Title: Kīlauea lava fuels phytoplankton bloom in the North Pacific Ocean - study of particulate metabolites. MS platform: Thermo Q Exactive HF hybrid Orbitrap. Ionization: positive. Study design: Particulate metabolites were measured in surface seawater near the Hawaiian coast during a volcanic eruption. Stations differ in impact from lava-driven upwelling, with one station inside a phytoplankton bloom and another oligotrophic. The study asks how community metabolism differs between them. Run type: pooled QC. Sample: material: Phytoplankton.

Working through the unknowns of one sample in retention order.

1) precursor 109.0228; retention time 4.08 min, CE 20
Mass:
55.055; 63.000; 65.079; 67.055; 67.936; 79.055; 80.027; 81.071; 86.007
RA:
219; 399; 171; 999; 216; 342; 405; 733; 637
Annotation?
No annotation. The spectrum may be mixed.

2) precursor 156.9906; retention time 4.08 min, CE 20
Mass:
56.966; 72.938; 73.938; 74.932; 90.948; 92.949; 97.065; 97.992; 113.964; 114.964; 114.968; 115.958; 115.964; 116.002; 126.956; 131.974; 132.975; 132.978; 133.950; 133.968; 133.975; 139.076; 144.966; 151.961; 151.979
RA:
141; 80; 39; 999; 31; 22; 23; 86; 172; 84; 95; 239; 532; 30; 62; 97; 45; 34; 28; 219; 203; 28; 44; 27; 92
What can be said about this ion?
Reads as inorganic or metal-containing ion. The spectrum may be mixed.

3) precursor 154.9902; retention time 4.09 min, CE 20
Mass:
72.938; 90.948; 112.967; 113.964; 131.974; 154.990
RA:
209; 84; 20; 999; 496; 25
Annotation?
Reads as inorganic or metal-containing ion.

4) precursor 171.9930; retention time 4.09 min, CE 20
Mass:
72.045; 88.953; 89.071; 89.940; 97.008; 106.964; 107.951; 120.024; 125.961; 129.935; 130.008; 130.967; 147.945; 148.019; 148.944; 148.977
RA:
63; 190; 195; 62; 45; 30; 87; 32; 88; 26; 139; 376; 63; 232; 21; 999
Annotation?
Likely iron adduct ion: FeC4H8N2O2+.

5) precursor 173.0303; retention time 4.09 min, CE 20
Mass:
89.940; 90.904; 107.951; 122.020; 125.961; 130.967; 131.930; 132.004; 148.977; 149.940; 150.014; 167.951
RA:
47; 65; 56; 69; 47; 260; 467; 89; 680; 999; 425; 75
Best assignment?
Reads as inorganic or metal-containing ion. The spectrum may be mixed.

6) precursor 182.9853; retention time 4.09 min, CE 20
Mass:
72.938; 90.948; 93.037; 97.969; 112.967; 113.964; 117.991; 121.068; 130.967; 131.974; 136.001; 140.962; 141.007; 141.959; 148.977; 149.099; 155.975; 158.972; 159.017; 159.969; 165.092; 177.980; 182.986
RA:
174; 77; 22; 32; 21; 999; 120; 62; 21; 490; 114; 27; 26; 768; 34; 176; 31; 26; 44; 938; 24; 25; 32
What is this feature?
Reads as inorganic or metal-containing ion.

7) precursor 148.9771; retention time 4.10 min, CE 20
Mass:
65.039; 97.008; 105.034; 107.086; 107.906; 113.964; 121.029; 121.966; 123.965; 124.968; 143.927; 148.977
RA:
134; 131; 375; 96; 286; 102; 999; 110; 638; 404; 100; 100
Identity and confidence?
No annotation. The spectrum may be mixed.

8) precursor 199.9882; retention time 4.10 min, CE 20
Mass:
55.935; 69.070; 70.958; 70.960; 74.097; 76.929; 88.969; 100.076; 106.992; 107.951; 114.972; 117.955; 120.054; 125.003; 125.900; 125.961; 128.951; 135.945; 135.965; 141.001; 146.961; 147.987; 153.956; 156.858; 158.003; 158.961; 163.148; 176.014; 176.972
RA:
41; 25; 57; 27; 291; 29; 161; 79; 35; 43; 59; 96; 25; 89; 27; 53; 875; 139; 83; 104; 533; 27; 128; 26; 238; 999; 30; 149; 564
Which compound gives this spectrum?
Reads as inorganic or metal-containing ion.

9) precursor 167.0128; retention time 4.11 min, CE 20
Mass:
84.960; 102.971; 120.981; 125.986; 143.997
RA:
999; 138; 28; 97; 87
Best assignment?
Reads as inorganic or metal-containing ion.

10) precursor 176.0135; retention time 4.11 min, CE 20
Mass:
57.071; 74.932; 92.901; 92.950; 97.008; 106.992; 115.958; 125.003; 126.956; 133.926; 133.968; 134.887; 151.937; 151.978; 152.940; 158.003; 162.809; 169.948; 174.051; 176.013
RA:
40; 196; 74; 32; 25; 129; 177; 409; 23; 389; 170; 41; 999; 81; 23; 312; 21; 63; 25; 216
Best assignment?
Reads as inorganic or metal-containing ion.

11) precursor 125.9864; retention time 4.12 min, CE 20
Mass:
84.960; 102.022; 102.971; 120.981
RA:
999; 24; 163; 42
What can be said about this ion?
Likely calcium adduct ion: CaC3H4NO2+.

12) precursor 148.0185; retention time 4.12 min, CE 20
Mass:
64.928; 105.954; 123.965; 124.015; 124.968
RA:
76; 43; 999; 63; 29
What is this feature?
Reads as inorganic or metal-containing ion.

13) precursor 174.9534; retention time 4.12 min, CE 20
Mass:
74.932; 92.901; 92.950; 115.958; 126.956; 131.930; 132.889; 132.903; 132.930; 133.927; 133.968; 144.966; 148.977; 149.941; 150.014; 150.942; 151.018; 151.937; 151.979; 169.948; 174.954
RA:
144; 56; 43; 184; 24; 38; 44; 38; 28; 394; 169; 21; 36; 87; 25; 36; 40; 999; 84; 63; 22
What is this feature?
Reads as inorganic or metal-containing ion.

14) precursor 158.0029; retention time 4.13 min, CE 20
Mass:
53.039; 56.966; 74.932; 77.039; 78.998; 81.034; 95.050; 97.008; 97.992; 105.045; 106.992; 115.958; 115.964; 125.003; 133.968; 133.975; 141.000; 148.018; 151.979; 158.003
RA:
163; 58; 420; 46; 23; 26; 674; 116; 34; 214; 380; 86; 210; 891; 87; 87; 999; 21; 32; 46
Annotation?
Not annotated. The spectrum may be mixed.

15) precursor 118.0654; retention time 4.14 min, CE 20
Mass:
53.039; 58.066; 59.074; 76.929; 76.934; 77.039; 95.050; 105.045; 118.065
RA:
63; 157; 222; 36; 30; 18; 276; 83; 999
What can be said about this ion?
Composition C8H8N+; not identified further. The spectrum may be mixed.

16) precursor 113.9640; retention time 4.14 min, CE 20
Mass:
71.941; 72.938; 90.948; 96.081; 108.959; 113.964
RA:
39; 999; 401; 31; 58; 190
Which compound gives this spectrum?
Likely iron adduct ion: FeC2H4NO+.
